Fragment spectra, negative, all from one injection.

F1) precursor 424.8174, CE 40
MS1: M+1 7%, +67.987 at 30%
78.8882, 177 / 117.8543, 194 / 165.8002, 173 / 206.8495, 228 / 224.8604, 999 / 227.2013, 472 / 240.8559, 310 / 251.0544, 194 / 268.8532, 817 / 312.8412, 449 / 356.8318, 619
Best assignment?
Reads as inorganic or metal-containing ion. Estimated probability 0.80. tR 203 s.

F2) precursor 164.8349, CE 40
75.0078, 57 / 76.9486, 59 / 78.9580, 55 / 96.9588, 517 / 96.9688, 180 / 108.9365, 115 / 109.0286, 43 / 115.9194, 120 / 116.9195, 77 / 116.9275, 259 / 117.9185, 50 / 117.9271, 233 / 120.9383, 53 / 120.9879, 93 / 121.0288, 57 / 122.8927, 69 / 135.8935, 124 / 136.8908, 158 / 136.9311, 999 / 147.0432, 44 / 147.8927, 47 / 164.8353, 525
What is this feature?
Reads as inorganic or metal-containing ion. Estimated probability 0.80. The spectrum may be mixed. tR 202 s.

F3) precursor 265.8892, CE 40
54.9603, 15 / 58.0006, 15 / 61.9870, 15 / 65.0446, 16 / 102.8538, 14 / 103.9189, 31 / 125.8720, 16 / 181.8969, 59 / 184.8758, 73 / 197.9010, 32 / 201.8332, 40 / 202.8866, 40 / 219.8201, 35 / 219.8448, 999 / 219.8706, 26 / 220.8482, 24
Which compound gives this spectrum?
Reads as inorganic or metal-containing ion. Estimated probability 0.80. The spectrum may be mixed. tR 200 s.

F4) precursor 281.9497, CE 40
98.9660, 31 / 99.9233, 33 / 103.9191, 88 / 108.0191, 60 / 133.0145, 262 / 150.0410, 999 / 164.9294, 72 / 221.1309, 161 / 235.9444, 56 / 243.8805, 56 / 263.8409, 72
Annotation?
Reads as inorganic or metal-containing ion. This scan alone may not settle the call. Estimated probability 0.77. The spectrum may be mixed. tR 203 s.

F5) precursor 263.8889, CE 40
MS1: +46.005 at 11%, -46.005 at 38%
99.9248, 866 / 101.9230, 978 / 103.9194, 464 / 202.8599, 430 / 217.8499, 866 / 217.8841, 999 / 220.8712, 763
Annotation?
Reads as inorganic or metal-containing ion. Estimated probability 0.80. tR 200 s.

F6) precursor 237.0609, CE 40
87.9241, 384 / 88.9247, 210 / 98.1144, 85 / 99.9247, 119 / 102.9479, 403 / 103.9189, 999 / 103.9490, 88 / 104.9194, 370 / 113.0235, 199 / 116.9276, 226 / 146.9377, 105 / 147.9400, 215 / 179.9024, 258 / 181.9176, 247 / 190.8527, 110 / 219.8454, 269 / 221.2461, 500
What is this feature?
Reads as inorganic or metal-containing ion. Estimated probability 0.80. The spectrum may be mixed. tR 203 s.

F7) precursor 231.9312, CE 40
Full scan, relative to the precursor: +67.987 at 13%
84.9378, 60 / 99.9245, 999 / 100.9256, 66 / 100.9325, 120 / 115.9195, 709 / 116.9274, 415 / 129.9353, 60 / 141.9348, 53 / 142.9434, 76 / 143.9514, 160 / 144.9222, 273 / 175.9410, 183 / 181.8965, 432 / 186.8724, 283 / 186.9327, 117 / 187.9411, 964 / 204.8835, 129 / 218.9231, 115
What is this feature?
Reads as inorganic or metal-containing ion. Estimated probability 0.80. tR 202 s.

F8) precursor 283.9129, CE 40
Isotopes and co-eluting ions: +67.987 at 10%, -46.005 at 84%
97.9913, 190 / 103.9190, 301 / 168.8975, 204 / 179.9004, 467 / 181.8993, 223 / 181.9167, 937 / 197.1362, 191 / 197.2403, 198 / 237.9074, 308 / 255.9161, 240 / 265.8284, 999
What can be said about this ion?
Reads as inorganic or metal-containing ion. Estimated probability 0.80. tR 200 s.

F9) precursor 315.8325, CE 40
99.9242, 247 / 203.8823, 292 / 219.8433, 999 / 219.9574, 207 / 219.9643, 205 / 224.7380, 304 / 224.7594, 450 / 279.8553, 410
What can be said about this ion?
Reads as inorganic or metal-containing ion. Estimated probability 0.80. tR 200 s.

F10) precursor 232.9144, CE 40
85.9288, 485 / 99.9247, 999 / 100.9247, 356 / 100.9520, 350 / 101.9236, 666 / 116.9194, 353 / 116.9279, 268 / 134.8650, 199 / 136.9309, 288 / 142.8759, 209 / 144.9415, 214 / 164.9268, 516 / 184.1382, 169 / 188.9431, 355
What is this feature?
Reads as inorganic or metal-containing ion. Estimated probability 0.80. The spectrum may be mixed. tR 204 s.

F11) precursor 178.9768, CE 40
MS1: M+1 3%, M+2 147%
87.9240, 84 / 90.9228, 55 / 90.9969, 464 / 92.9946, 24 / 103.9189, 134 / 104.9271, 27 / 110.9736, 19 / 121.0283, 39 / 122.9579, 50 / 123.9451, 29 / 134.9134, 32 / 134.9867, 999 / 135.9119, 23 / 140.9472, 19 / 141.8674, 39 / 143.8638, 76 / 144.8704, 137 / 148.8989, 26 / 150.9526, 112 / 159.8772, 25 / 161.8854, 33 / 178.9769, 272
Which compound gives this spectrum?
Reads as inorganic or metal-containing ion. Estimated probability 0.80. tR 201 s.

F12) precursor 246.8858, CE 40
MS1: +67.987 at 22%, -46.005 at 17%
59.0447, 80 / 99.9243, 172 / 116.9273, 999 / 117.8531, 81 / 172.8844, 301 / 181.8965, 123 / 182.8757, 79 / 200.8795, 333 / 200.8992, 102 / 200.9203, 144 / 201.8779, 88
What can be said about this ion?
Reads as inorganic or metal-containing ion. Estimated probability 0.80. tR 203 s.

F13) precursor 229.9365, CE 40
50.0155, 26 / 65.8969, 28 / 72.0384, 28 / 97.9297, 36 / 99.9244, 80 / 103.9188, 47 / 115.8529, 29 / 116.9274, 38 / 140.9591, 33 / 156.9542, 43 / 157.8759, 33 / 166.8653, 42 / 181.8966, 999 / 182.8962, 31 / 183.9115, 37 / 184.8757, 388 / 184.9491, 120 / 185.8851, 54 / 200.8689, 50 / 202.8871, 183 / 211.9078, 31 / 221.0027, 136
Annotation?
Reads as inorganic or metal-containing ion. Estimated probability 0.80. The spectrum may be mixed. tR 200 s.

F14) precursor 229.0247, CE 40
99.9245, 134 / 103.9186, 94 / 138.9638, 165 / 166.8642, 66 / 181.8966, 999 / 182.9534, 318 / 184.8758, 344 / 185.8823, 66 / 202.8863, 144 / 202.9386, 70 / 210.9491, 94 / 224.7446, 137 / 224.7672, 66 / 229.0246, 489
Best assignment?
Reads as inorganic or metal-containing ion. Estimated probability 0.80. The spectrum may be mixed. tR 203 s.

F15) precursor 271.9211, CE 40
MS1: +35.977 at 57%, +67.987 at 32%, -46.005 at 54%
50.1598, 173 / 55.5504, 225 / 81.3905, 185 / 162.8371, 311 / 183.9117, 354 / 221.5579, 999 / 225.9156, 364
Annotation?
Reads as inorganic or metal-containing ion. Estimated probability 0.80. tR 204 s.

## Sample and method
Source: Edwardsiella tarda
Acquired on: Agilent 6470A
This injection: treatment: control (no arginine); medium: M9 minimal medium; strain: ATCC 15947; time: 5 h; material: Bacterial cells; sample source: Wild-type
Title: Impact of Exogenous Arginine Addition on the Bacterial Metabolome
